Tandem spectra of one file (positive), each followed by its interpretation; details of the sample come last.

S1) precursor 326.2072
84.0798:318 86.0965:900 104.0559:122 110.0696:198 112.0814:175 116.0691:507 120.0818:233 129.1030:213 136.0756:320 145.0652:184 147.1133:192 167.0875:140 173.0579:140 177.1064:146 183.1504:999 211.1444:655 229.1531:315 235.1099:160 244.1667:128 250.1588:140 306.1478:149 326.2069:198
Ion formula probably C16H28N3O4+. (p = 0.62). RT = 126 s.
Ranked candidates for C16H27N3O4 [M+H]+: 0.20 Pro-Leu-Pro, CC(C)CC(NC(=O)C1CCCN1)C(=O)N1CCCC1C(=O)O; 0.19 Pro-Ile-Pro, CCC(C)C(NC(=O)C1CCCN1)C(=O)N1CCCC1C(=O)O; 0.08 Leu-Pro-Pro, CC(C)CC(N)C(=O)N1CCCC1C(=O)N1CCCC1C(=O)O; 0.53 other
Peaks: m/z 84.0798 C5H10N+; m/z 86.0965 C5H12N+; m/z 116.0691 C5H10NO2+; m/z 129.1030 C6H13N2O+; m/z 136.0756 C8H10NO+; m/z 145.0652 C10H9O+; m/z 147.1133 C6H15N2O2+; m/z 211.1444 C11H19N2O2+; m/z 229.1531 C11H21N2O3+ (loss of C5H7NO); m/z 326.2069 C16H28N3O4+ precursor

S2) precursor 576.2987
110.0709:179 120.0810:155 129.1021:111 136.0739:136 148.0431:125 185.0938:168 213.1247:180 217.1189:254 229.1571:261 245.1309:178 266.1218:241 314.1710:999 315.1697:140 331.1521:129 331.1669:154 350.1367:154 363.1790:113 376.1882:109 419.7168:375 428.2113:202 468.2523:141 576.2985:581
Ion formula probably C28H42N5O8+. This scan alone may not settle the call. (p = 0.68). RT = 126 s.
Peaks: m/z 110.0709 C5H8N3+; m/z 120.0810 C8H10N+; m/z 129.1021 C6H13N2O+; m/z 136.0739 C6H8N4+•; m/z 185.0938 C11H11N3+•; m/z 213.1247 C13H15N3+•; m/z 217.1189 C9H17N2O4+; m/z 229.1571 C16H21O+; m/z 245.1309 C19H17+; m/z 266.1218 C10H20NO7+; m/z 314.1710 C14H24N3O5+; m/z 315.1697 C18H23N2O3+; m/z 331.1521 C19H23O5+; m/z 331.1669 C18H23N2O4+; m/z 350.1367 C18H22O7+•; m/z 363.1790 C20H27O6+; m/z 376.1882 C19H26N3O5+; m/z 428.2113 C18H30N5O7+; m/z 576.2985 C28H42N5O8+ precursor

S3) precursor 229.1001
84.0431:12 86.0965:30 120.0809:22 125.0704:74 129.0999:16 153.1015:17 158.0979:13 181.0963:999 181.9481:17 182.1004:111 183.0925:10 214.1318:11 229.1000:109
[M+H]+ of C10H16N2O2S; a weak lead is cyclo(methionylpropyl), CSCCC1NC(=O)C2CCCN2C1=O or something close to it. (p = 0.59). RT = 127 s.
Ranked candidates for C10H16N2O2S [M+H]+: 0.59 cyclo(methionylpropyl), CSCCC1NC(=O)C2CCCN2C1=O; 0.41 other
Peaks: m/z 125.0704 C6H9N2O+; m/z 181.0963 C9H13N2O2+ (loss of CH4S); m/z 229.1000 C10H17N2O2S+ precursor

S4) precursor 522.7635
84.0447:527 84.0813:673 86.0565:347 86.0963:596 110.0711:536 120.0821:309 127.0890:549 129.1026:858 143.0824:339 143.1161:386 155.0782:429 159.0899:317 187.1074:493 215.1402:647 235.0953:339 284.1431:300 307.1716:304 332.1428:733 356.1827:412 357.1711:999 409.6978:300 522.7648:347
By mass alone: 129.1026 C6H13N2O+, 86.0963 C5H12N+, 84.0813 C5H10N+, 84.0447 C4H6NO+. RT = 128 s

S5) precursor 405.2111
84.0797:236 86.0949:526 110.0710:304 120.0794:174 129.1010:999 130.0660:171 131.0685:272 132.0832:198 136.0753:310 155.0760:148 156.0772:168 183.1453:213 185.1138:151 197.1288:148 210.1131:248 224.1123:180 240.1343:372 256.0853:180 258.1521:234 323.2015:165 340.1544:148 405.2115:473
Ion formula probably C20H29N4O5+. This scan alone may not settle the call. (p = 0.78). RT = 128 s.
Peaks: m/z 84.0797 C5H10N+; m/z 110.0710 C5H8N3+; m/z 120.0794 C8H10N+; m/z 129.1010 C6H13N2O+; m/z 130.0660 C9H8N+; m/z 136.0753 C8H10NO+; m/z 156.0772 C6H10N3O2+; m/z 197.1288 C10H17N2O2+; m/z 210.1131 C11H16NO3+; m/z 240.1343 C11H18N3O3+; m/z 256.0853 C14H12N2O3+•; m/z 405.2115 C20H29N4O5+ precursor

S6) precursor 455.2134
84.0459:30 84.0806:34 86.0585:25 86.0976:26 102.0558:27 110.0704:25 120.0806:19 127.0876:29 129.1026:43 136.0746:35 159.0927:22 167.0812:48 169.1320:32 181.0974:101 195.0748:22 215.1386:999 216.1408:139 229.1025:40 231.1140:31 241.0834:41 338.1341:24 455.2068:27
Ion formula probably C20H31N4O8+. (p = 0.85). RT = 129 s.
Peaks: m/z 129.1026 C6H13N2O+; m/z 167.0812 C8H11N2O2+; m/z 181.0974 C9H13N2O2+; m/z 215.1386 C10H19N2O3+

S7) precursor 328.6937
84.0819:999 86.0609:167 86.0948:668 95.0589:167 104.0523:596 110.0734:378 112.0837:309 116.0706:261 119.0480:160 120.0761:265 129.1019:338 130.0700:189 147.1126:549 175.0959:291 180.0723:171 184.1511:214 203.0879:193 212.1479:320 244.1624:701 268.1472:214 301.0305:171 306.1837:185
By mass alone: 116.0706 C5H10NO2+, 86.0609 C4H8NO+. RT = 129 s

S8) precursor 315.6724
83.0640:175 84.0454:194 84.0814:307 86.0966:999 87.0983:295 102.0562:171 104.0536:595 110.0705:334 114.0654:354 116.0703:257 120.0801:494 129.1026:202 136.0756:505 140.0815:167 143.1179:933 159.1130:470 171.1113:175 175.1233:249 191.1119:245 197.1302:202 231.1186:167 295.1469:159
By mass alone: 86.0966 C5H12N+, 84.0814 C5H10N+, 84.0454 C4H6NO+. RT = 129 s

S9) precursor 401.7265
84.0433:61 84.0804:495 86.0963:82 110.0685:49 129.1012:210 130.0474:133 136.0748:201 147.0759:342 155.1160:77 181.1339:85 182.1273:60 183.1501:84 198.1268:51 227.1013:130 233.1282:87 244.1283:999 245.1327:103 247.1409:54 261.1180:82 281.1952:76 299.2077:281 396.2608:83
By mass alone: 86.0963 C5H12N+, 84.0804 C5H10N+. RT = 130 s

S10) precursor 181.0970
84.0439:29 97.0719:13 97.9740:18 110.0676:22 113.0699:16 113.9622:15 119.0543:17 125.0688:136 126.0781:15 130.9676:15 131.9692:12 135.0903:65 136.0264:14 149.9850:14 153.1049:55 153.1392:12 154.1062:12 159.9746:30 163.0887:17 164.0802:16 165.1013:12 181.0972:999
Composition C9H13N2O2+; not identified further. Possibly formed in the source. RT = 131 s

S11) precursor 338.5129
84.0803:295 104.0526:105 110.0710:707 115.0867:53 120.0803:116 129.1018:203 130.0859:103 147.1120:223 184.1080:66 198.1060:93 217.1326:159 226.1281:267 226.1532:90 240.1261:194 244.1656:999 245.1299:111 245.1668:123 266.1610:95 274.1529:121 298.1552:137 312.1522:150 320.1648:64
By mass alone: 120.0803 C8H10N+, 115.0867 C5H11N2O+, 84.0803 C5H10N+. RT = 131 s

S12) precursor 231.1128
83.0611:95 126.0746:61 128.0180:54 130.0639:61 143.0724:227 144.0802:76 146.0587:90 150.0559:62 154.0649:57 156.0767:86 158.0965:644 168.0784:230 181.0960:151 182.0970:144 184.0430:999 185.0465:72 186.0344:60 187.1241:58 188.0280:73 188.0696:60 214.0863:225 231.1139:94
Ion C13H15N2O2+, likely [M+H]+ of C13H14N2O2; structure open. RT = 133 s

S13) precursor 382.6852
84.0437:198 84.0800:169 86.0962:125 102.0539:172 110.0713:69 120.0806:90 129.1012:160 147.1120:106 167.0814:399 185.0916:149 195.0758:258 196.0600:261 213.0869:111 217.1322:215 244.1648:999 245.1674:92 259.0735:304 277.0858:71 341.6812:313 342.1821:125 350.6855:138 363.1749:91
By mass alone: 147.1120 C6H15N2O2+, 120.0806 C8H10N+, 102.0539 C4H8NO2+, 86.0962 C5H12N+, 84.0800 C5H10N+, 84.0437 C4H6NO+. RT = 133 s

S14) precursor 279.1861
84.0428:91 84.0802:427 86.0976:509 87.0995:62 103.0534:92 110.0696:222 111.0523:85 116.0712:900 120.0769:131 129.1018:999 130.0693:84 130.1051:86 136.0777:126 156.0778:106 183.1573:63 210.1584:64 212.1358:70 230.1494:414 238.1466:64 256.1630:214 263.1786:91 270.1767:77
Ion formula probably C19H23N2+. This scan alone may not settle the call. Much of the strong signal is not assigned to this ion. RT = 133 s

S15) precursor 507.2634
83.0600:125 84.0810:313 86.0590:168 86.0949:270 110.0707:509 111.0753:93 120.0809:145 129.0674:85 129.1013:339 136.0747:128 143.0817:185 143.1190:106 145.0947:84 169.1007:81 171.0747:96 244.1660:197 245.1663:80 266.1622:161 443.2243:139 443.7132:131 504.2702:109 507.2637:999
By mass alone: 169.1007 C13H13+, 120.0809 C8H10N+, 86.0949 C5H12N+, 86.0590 C4H8NO+, 84.0810 C5H10N+, 83.0600 C4H7N2+. RT = 133 s

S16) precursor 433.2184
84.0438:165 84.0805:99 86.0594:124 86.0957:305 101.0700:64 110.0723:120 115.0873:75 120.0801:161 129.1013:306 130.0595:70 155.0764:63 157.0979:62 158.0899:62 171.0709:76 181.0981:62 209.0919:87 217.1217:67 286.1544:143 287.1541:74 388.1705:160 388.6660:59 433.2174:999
Ion C20H29N6O5+, likely [M+H]+ of C20H28N6O5; structure open. This scan alone may not settle the call. (p = 0.89). RT = 134 s.
Ranked candidates: 0.11 N=C(N)NCCCC(NC(=O)C1CCC(=O)N1)C(=O)NC(Cc1ccccc1)C(=O)O as [M+H]+ (in silico); 0.03 Glu-Arg-Phe, NC(N)=NCCCC(NC(=O)C(N)CCC(=O)O)C(=O)NC(Cc1ccccc1)C(=O)O as [M+H-H2O]+; 0.86 other
Peaks: m/z 84.0438 C4H6NO+; m/z 84.0805 C5H10N+; m/z 86.0594 C4H8NO+; m/z 86.0957 C5H12N+; m/z 101.0700 C4H9N2O+; m/z 115.0873 C5H11N2O+; m/z 120.0801 C8H10N+; m/z 129.1013 C6H13N2O+; m/z 157.0979 C7H13N2O2+; m/z 209.0919 C10H13N2O3+; m/z 217.1217 C14H17O2+; m/z 286.1544 C16H20N3O2+; m/z 388.1705 C19H24N4O5+•; m/z 433.2174 C20H29N6O5+ precursor

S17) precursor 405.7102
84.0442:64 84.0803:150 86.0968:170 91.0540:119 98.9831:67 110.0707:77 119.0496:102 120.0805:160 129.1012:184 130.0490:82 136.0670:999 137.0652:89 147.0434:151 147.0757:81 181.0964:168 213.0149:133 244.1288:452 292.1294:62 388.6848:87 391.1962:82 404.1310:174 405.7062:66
By mass alone: 147.0757 C5H11N2O3+, 130.0490 C5H8NO3+, 120.0805 C8H10N+, 91.0540 C7H7+, 86.0968 C5H12N+, 84.0803 C5H10N+, 84.0442 C4H6NO+. RT = 134 s

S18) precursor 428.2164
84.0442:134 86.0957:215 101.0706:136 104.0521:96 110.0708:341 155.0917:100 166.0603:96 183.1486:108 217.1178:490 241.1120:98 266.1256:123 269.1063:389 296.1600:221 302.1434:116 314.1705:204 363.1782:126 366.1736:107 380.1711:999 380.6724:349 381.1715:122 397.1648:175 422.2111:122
By mass alone: 101.0706 C4H9N2O+, 86.0957 C5H12N+, 84.0442 C4H6NO+. RT = 135 s

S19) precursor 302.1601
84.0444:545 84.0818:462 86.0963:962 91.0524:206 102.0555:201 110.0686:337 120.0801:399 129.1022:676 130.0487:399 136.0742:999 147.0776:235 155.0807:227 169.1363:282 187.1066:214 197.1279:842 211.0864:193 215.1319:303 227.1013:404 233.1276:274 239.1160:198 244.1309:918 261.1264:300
By mass alone: 120.0801 C8H10N+, 102.0555 C4H8NO2+, 86.0963 C5H12N+, 84.0444 C4H6NO+. RT = 136 s

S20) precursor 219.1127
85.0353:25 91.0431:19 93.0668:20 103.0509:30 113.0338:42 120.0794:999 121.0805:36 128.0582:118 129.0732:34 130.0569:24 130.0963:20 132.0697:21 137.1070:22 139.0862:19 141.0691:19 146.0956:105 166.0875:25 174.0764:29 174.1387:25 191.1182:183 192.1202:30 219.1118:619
[M+H]+ of C12H14N2O2; a weak lead is Cyclo(L-Phe-Ala), CC1NC(=O)C(Cc2ccccc2)NC1=O or something close to it. (p = 0.51). RT = 137 s.
Ranked candidates for C12H14N2O2 [M+H]+: 0.51 Cyclo(L-Phe-Ala), CC1NC(=O)C(Cc2ccccc2)NC1=O; 0.49 other
Peaks: m/z 113.0338 C4H5N2O2+; m/z 120.0794 C8H10N+ (loss of C4H5NO2); m/z 146.0956 C10H12N+ (loss of C2H3NO2); m/z 191.1182 C11H15N2O+ (loss of CO); m/z 219.1118 C12H15N2O2+ precursor

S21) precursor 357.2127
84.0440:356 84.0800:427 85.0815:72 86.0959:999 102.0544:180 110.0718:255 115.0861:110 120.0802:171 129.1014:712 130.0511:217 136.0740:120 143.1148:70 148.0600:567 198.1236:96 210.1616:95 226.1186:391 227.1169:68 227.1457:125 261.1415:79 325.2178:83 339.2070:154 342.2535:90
Ion C16H29N4O5+, likely [M+H]+ of C16H28N4O5; structure open. (p = 0.84). RT = 138 s.
Peaks: m/z 84.0440 C4H6NO+; m/z 84.0800 C5H10N+; m/z 86.0959 C5H12N+; m/z 102.0544 C4H8NO2+; m/z 110.0718 C5H8N3+; m/z 115.0861 C5H11N2O+; m/z 120.0802 C8H10N+; m/z 129.1014 C6H13N2O+; m/z 130.0511 C8H6N2+•; m/z 148.0600 C5H10NO4+; m/z 198.1236 C9H16N3O2+; m/z 226.1186 C10H16N3O3+; m/z 227.1169 C14H15N2O+

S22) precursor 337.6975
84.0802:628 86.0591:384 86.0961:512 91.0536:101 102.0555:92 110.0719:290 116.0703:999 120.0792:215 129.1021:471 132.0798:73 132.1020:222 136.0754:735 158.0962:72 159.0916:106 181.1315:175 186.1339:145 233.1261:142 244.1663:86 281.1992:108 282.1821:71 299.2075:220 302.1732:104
By mass alone: 116.0703 C5H10NO2+, 102.0555 C4H8NO2+, 91.0536 C7H7+, 86.0961 C5H12N+, 86.0591 C4H8NO+, 84.0802 C5H10N+. RT = 138 s

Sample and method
Source given for the study: Homo sapiens
Mass spectrometer: maXis
Study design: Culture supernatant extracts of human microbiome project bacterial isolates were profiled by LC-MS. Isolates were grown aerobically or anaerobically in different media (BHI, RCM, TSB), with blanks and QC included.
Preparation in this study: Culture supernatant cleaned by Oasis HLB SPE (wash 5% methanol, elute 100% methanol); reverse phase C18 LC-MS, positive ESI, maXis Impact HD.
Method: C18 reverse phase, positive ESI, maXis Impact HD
Medium: reinforced clostridial medium
Material: culture supernatant
Setting: anaerobic
Extract: SPE, 100% methanol elution
Strain: Propionibacterium acnes HL025PA2
Dataset: HMP cultures full set
Keywords: bacteria, cultures, gut
